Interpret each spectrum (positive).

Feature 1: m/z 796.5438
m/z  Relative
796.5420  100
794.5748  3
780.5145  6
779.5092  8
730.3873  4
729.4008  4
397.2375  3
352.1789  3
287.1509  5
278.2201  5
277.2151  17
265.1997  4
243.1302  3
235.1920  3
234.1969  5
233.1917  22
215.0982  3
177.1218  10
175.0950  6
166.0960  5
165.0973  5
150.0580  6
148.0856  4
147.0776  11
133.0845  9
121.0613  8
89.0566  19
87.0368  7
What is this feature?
The ion is C40H78NO14+. This scan alone may not settle the call. It comes off at 689 s.

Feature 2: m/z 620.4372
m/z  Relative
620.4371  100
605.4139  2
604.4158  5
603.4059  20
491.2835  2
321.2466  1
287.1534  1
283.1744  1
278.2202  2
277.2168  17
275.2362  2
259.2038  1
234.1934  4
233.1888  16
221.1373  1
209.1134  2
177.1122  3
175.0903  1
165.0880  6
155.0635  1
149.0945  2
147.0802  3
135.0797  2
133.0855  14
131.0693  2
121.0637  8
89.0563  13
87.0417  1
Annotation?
Neutral losses: NH3 to 603.4059. Tentatively Igepal CA, CC(C)(C)CC(C)(C)c1ccc(OCCOCCOCCOCCOCCOCCOCCOCCOCCO)cc1 (C32H58O10, [M+NH4]+). Estimated probability 0.58. It comes off at 690 s.
Structure candidates for C32H58O10 [M+NH4]+, most likely first: Igepal CA, CC(C)(C)CC(C)(C)c1ccc(OCCOCCOCCOCCOCCOCCOCCOCCOCCO)cc1 (0.58); CCCCCCCCc1ccc(OCCOCCOCCOCCOCCOCCOCCOCCOCCO)cc1 (0.13); other (0.29)

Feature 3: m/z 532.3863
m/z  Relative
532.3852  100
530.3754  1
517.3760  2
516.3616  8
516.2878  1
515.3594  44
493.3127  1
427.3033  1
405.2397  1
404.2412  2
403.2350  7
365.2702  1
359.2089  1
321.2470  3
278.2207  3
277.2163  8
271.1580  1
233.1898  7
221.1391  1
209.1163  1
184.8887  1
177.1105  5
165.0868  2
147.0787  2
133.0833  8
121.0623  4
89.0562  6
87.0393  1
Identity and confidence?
Neutral losses: NH3 to 515.3594. [M+NH4]+ of C28H50O8, probably CC(C)(C)CC(C)(C)c1ccc(OCCOCCOCCOCCOCCOCCOCCO)cc1. Estimated probability 0.76. It comes off at 690 s.
Structure candidates for C28H50O8 [M+NH4]+, most likely first: CC(C)(C)CC(C)(C)c1ccc(OCCOCCOCCOCCOCCOCCOCCO)cc1 (0.76); CCCCCC(C)(C)c1ccc(OCCOCCOCCOCCOCCOCCOCCO)cc1 (0.04); other (0.20)

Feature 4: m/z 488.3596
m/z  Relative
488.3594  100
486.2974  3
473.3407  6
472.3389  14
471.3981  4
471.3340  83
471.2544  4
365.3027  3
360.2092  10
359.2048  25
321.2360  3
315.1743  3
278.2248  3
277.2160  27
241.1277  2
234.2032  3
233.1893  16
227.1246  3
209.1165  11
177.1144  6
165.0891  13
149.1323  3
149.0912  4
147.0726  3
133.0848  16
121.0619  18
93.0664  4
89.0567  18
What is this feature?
Neutral losses: NH3 to 471.3340. [M+NH4]+ of C26H46O7, probably CC(C)(C)CC(C)(C)c1ccc(OCCOCCOCCOCCOCCOCCO)cc1. Estimated probability 0.75. It comes off at 690 s.
Structure candidates for C26H46O7 [M+NH4]+, most likely first: CC(C)(C)CC(C)(C)c1ccc(OCCOCCOCCOCCOCCOCCO)cc1 (0.75); other (0.25)

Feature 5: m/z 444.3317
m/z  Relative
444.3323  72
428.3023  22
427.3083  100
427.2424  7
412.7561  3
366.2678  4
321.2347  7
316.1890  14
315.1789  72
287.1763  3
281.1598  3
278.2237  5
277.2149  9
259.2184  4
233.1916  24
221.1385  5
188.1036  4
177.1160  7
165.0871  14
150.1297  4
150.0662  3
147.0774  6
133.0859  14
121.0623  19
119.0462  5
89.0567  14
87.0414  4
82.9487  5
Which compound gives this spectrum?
The ion is C24H46NO6+. This scan alone may not settle the call. It comes off at 691 s.

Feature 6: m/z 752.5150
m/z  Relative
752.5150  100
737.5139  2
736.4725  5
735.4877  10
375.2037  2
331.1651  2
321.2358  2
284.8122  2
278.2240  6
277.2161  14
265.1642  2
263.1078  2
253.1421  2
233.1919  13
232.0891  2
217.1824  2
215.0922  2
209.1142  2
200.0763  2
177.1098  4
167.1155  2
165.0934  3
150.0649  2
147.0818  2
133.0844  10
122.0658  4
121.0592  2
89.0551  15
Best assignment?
Neutral losses: NH3 to 735.4877. Tentative composition C38H74NO13+. Estimated probability 0.80. It comes off at 691 s.
Structure candidates for C38H70O13 [M+NH4]+, most likely first: CCCCCCCCc1ccc(OCCOCCOCCOCCOCCOCCOCCOCCOCCOCCOCCOCCO)cc1 (0.10); other (0.90)

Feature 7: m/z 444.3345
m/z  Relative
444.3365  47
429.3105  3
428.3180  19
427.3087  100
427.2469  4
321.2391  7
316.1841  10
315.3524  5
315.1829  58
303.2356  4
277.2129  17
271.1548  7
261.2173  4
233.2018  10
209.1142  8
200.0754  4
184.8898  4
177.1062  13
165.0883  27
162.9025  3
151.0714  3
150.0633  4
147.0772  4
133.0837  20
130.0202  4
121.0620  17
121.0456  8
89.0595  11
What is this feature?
Neutral losses: NH3 to 427.3087. The ion is C24H46NO6+. This scan alone may not settle the call. It comes off at 692 s.

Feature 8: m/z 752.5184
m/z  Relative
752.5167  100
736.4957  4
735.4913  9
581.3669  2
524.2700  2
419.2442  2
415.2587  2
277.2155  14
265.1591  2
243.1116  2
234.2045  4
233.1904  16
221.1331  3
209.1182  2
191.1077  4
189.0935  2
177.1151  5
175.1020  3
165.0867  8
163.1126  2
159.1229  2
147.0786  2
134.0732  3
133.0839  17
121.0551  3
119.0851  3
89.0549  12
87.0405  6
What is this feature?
Neutral losses: NH3 to 735.4913. The ion is C38H74NO13+. This scan alone may not settle the call. Estimated probability 0.94. It comes off at 693 s.

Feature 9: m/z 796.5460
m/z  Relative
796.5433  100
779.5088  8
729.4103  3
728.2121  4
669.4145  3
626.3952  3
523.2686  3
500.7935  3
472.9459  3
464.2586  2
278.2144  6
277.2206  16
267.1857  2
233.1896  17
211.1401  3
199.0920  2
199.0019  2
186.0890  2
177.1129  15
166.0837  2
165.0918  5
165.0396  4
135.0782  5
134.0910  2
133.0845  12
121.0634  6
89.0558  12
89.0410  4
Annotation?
Tentatively Triton X-100.13, CC(C)(C)CC(C)(C)c1ccc(OCCOCCOCCOCCOCCOCCOCCOCCOCCOCCOCCOCCOCCO)cc1 or a related isomer (C40H74O14, [M+NH4]+). This scan alone may not settle the call. Estimated probability 0.51. It comes off at 694 s.
Structure candidates for C40H74O14 [M+NH4]+, most likely first: Triton X-100.13, CC(C)(C)CC(C)(C)c1ccc(OCCOCCOCCOCCOCCOCCOCCOCCOCCOCCOCCOCCOCCO)cc1 (0.30); CCCCCCCCc1ccc(OCCOCCOCCOCCOCCOCCOCCOCCOCCOCCOCCOCCOCCO)cc1 (0.12); other (0.58)

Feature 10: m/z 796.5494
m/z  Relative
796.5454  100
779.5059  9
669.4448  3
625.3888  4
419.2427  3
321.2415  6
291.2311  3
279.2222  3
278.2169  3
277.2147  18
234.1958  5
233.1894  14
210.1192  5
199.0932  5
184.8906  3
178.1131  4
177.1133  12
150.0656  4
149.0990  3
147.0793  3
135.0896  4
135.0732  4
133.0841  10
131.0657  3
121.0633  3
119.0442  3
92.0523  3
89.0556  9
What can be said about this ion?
The ion is C40H78NO14+. This scan alone may not settle the call. Estimated probability 0.93. It comes off at 695 s.

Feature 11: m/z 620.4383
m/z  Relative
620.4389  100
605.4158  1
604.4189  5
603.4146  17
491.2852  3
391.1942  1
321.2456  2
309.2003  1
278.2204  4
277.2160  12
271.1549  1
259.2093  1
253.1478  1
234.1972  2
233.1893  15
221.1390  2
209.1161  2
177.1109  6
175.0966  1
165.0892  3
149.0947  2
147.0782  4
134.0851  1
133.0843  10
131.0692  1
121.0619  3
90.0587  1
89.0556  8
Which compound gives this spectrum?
Main product ions: 491.2852 C24H43O10+, 277.2160 C18H29O2+, 209.1161 C12H17O3+, 149.0947 C10H13O+. The ion is C32H62NO10+. Class: Benzene and substituted derivatives. Estimated probability 0.99. It comes off at 695 s.

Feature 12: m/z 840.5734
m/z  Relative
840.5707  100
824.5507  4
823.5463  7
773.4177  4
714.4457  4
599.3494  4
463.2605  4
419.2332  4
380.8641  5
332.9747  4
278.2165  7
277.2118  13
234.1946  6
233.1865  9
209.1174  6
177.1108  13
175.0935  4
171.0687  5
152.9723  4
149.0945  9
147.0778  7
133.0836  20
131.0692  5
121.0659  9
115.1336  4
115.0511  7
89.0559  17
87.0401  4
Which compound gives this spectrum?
Neutral losses: NH3 to 823.5463. Tentative composition C42H82NO15+. This scan alone may not settle the call. It comes off at 697 s.

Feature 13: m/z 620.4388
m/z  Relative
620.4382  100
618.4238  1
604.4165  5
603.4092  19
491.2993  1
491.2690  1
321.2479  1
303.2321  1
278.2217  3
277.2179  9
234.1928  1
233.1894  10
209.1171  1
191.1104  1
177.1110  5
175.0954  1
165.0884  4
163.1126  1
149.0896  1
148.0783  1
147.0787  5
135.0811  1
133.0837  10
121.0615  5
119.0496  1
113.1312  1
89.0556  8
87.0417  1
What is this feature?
Neutral losses: NH3 to 603.4092. Tentatively Igepal CA, CC(C)(C)CC(C)(C)c1ccc(OCCOCCOCCOCCOCCOCCOCCOCCOCCO)cc1 (C32H58O10, [M+NH4]+). Estimated probability 0.58. It comes off at 697 s.
Structure candidates for C32H58O10 [M+NH4]+, most likely first: Igepal CA, CC(C)(C)CC(C)(C)c1ccc(OCCOCCOCCOCCOCCOCCOCCOCCOCCO)cc1 (0.58); CCCCCCCCc1ccc(OCCOCCOCCOCCOCCOCCOCCOCCOCCO)cc1 (0.13); other (0.29)

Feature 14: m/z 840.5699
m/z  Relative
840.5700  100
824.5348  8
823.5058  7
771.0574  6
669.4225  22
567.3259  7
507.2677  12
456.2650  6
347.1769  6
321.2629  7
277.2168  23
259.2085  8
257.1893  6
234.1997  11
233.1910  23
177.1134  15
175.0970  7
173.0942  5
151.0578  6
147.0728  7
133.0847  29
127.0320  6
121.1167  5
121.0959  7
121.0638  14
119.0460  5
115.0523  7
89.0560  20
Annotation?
The ion is C42H82NO15+. This scan alone may not settle the call. Estimated probability 0.92. It comes off at 698 s.

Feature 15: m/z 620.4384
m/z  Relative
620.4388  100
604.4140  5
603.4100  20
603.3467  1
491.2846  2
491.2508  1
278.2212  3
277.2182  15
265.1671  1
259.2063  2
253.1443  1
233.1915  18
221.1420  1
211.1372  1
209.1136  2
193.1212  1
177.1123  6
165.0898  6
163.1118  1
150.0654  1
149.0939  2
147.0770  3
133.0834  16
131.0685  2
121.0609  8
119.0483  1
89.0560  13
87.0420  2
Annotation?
Neutral losses: NH3 to 603.4100. The ion is C32H62NO10+. This scan alone may not settle the call. It comes off at 698 s.

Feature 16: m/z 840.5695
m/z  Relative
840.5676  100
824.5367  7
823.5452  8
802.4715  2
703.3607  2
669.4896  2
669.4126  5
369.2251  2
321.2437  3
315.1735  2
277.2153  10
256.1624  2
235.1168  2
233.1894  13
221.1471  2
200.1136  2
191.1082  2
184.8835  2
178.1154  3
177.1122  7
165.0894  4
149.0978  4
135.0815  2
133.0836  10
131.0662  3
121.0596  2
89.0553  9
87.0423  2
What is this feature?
Neutral losses: NH3 to 823.5452. The ion is C42H82NO15+. This scan alone may not settle the call. Estimated probability 0.92. It comes off at 698 s.

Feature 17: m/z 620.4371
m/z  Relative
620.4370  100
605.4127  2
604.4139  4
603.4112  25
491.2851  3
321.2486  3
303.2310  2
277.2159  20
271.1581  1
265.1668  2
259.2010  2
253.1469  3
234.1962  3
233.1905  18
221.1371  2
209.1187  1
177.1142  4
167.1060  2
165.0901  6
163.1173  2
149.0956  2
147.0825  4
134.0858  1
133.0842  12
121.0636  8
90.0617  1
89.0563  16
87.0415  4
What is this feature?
Neutral losses: NH3 to 603.4112. Tentatively Igepal CA, CC(C)(C)CC(C)(C)c1ccc(OCCOCCOCCOCCOCCOCCOCCOCCOCCO)cc1 (C32H58O10, [M+NH4]+). Estimated probability 0.57. It comes off at 699 s.
Structure candidates for C32H58O10 [M+NH4]+, most likely first: Igepal CA, CC(C)(C)CC(C)(C)c1ccc(OCCOCCOCCOCCOCCOCCOCCOCCOCCO)cc1 (0.57); CCCCCCCCc1ccc(OCCOCCOCCOCCOCCOCCOCCOCCOCCO)cc1 (0.13); other (0.30)

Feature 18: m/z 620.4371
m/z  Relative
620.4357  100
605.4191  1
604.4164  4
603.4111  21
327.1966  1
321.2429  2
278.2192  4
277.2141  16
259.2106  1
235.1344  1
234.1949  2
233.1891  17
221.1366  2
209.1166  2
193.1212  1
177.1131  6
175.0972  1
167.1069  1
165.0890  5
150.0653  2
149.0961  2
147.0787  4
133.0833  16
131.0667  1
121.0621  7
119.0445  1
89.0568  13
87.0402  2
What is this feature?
Neutral losses: NH3 to 603.4111. Peaks explained: 603.4111 C32H59O10+, 277.2141 C18H29O2+, 221.1366 C10H21O5+, 209.1166 C12H17O3+, 149.0961 C10H13O+, 147.0787 C10H11O+. Tentatively Igepal CA, CC(C)(C)CC(C)(C)c1ccc(OCCOCCOCCOCCOCCOCCOCCOCCOCCO)cc1 (C32H58O10, [M+NH4]+). Estimated probability 0.58. It comes off at 700 s.
Structure candidates for C32H58O10 [M+NH4]+, most likely first: Igepal CA, CC(C)(C)CC(C)(C)c1ccc(OCCOCCOCCOCCOCCOCCOCCOCCOCCO)cc1 (0.58); CCCCCCCCc1ccc(OCCOCCOCCOCCOCCOCCOCCOCCOCCO)cc1 (0.13); other (0.29)

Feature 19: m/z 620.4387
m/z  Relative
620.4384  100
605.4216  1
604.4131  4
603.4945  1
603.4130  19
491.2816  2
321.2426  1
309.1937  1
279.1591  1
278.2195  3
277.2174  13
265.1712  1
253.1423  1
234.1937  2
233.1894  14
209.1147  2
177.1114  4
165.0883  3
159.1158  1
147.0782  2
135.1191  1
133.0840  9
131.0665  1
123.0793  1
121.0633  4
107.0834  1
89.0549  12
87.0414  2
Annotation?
Neutral losses: NH3 to 603.4130. Tentatively Igepal CA, CC(C)(C)CC(C)(C)c1ccc(OCCOCCOCCOCCOCCOCCOCCOCCOCCO)cc1 (C32H58O10, [M+NH4]+). Estimated probability 0.58. It comes off at 701 s.
Structure candidates for C32H58O10 [M+NH4]+, most likely first: Igepal CA, CC(C)(C)CC(C)(C)c1ccc(OCCOCCOCCOCCOCCOCCOCCOCCOCCO)cc1 (0.58); CCCCCCCCc1ccc(OCCOCCOCCOCCOCCOCCOCCOCCOCCO)cc1 (0.13); other (0.29)

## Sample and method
Organism: Citrus sinensis
MS platform: maXis 4G
Study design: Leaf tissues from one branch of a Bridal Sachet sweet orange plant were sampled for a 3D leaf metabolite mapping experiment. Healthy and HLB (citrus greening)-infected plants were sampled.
Sample metadata: extract: ethanol (100%); material: leaf
Project: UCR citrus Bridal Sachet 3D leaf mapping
